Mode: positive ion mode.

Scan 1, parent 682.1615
strong (>30%): 153.018 [C7H5O4+] 315.071 [C13H15O9+] 233.045 [C12H9O5+] 297.060 [C13H13O8+]
medium (5-30%): 181.049 [C9H9O4+] 279.050 [C13H11O7+] 249.039 [C12H9O6+] 207.029 [C10H7O5+] 261.039 [C13H9O6+] 97.029 [C5H5O2+] 171.029 [C7H7O5+] 205.050 [C11H9O4+] 237.039 [C11H9O6+] 221.043 153.055 [C8H9O3+]
weak (<5%): 504.938 563.540
Best ion formula, uncertain: C29H32NO18+. Elutes at 4.2 min.

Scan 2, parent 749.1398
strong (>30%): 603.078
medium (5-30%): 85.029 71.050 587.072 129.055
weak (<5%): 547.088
By mass alone: 129.055 C6H9O3+, 85.029 C4H5O2+, 71.050 C4H7O+. Elutes at 4.3 min.

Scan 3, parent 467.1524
strong (>30%): 305.099 [C14H18NaO6+] 153.018 [C7H5O4+]
medium (5-30%): 467.152 [precursor] 287.089 [C14H16NaO5+]
Ion C20H28NaO11+, likely [M+Na]+ of C20H28O11; structure open. Elutes at 4.0 min.

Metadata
Organism: Rhus copallinum
Acquired on: Orbitrap Fusion
Study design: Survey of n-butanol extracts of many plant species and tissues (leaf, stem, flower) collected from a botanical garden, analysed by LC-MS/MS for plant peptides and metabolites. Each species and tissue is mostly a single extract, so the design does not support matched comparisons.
Setting: botanical garden, adult live plants
Material: flower
Title: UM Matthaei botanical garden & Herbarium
